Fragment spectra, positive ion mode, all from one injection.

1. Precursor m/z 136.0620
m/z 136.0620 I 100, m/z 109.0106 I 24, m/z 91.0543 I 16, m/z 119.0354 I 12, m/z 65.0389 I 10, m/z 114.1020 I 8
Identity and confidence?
Ion formula C5H6N5+; adduct and structure open. RT 264 s. Collision energy 57.

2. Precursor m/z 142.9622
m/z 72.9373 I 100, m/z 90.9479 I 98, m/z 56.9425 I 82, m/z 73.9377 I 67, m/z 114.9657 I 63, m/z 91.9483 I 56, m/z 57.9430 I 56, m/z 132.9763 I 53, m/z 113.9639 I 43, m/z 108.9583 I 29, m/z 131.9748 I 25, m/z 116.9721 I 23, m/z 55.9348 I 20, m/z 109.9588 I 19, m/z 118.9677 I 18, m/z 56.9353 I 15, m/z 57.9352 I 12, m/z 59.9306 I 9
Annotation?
Likely inorganic or metal-containing ion. Estimated probability 0.80. The spectrum may be mixed. RT 267 s. Collision energy 57.

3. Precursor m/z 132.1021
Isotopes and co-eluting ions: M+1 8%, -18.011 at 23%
m/z 86.0966 I 100 = C5H12N+, m/z 90.9034 I 40, m/z 108.9137 I 7, m/z 69.0699 I 6 = C5H9+, m/z 126.9242 I 3, m/z 132.1017 I 3 = precursor
Annotation?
Tentatively Leucine, CC(C)CC(N)C(=O)O or a related isomer (C6H13NO2, [M+H]+). Estimated probability 0.55. RT 266 s. Collision energy 57.
Structure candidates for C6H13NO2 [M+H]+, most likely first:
  Leucine, CC(C)CC(N)C(=O)O 0.55
  Isoleucine, CCC(C)C(N)C(=O)O 0.10
  something else 0.35

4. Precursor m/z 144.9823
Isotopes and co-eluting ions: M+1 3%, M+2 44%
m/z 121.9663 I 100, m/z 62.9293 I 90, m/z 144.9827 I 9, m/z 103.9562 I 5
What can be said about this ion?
Likely inorganic or metal-containing ion. Estimated probability 0.80. RT 265 s. Collision energy 57.

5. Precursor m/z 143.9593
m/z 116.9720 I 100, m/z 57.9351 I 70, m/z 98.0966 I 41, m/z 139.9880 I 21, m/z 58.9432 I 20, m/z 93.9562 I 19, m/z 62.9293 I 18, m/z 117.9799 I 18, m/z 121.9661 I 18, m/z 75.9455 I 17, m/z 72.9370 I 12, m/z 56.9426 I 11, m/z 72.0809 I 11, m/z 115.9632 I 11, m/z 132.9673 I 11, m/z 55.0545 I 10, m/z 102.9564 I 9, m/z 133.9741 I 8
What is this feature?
Likely inorganic or metal-containing ion. Estimated probability 0.80. The spectrum may be mixed. RT 264 s. Collision energy 57.

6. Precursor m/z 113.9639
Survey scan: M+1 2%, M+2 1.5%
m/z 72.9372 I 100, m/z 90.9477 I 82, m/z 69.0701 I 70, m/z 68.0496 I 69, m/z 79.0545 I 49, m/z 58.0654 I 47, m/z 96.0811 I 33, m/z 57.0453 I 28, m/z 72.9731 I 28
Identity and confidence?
Reads as iron adduct ion (FeC2H4NO+). Estimated probability 0.97. RT 265 s. Collision energy 57.

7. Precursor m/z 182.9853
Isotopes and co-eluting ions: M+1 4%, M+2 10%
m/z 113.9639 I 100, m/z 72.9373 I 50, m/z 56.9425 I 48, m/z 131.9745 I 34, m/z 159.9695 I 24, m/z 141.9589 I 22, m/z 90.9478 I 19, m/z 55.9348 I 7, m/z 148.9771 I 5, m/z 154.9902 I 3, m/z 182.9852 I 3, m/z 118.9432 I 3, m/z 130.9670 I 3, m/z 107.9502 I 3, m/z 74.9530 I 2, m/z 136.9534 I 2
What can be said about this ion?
Likely inorganic or metal-containing ion. Estimated probability 0.80. RT 264 s. Collision energy 57.

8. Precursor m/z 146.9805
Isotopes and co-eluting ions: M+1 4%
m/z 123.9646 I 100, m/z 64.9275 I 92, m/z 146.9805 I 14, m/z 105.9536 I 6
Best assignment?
Likely inorganic or metal-containing ion. Estimated probability 0.80. RT 265 s. Collision energy 57.

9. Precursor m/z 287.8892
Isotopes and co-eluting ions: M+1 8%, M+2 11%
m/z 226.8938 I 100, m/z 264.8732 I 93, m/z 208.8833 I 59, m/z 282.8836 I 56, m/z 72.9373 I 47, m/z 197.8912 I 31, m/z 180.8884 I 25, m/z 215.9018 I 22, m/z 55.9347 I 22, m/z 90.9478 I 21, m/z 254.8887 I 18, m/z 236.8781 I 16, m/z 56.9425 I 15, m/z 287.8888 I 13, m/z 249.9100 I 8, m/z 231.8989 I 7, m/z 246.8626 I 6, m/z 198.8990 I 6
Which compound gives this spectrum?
Likely inorganic or metal-containing ion. Estimated probability 0.80. RT 266 s. Collision energy 57.

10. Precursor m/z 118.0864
m/z 95.0493 I 100, m/z 53.0389 I 80 = C4H5+, m/z 72.0809 I 74 = C4H10N+, m/z 105.0449 I 43, m/z 51.0232 I 29 = C4H3+, m/z 77.0387 I 21, m/z 55.0546 I 15 = C4H7+, m/z 118.0860 I 13 = precursor, m/z 86.0965 I 8, m/z 81.0336 I 8, m/z 50.0155 I 5, m/z 58.0655 I 5 = C3H8N+, m/z 55.0182 I 5 = C3H3O+, m/z 58.9660 I 2, m/z 62.8899 I 2
What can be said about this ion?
Ion formula C5H12NO2+; adduct and structure open. Estimated probability 1.00. The spectrum may be mixed. RT 263 s. Collision energy 57.

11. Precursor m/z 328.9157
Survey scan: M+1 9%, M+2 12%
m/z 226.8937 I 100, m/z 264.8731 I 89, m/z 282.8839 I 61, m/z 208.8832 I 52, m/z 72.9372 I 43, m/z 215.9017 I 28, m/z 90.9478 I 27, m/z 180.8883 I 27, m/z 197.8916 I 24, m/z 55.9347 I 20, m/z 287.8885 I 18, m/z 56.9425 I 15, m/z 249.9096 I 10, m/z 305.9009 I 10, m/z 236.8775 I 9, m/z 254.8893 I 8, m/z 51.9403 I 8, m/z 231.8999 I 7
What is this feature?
Likely inorganic or metal-containing ion. Estimated probability 0.80. RT 264 s. Collision energy 57.

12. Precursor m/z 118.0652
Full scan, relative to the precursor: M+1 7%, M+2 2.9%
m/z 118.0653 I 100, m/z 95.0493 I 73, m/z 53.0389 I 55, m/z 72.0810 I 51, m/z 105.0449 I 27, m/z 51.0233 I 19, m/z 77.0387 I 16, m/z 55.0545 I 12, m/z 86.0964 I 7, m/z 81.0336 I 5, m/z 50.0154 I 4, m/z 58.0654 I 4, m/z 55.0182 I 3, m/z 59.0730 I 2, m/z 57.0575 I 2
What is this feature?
Ion formula C8H8N+; adduct and structure open. RT 265 s. Collision energy 57.

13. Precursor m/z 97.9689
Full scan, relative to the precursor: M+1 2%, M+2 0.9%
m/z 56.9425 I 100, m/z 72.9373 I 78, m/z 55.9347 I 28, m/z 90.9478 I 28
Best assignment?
Likely inorganic or metal-containing ion. Estimated probability 0.80. RT 266 s. Collision energy 57.

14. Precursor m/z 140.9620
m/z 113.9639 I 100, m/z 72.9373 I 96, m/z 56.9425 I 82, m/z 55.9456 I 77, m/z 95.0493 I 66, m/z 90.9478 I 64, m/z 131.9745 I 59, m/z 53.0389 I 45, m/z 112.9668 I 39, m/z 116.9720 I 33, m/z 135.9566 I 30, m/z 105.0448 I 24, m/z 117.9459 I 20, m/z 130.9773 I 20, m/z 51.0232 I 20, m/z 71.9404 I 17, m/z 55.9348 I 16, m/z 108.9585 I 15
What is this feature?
Likely inorganic or metal-containing ion. Estimated probability 0.80. The spectrum may be mixed. RT 266 s. Collision energy 57.

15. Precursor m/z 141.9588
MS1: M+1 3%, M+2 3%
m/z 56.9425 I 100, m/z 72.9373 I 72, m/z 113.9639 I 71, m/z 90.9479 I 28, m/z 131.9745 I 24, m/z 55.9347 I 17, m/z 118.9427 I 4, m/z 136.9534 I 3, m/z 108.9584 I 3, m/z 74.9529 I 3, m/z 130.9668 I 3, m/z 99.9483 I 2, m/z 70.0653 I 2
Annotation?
Likely inorganic or metal-containing ion. Estimated probability 0.80. RT 265 s. Collision energy 57.

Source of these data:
Species named by the depositors: Eggerthella lenta
Acquired on: Thermo Q Exactive HF hybrid Orbitrap
Sample: time point: TP3; arg group: R; sample: R_2243_TP3i_3
Data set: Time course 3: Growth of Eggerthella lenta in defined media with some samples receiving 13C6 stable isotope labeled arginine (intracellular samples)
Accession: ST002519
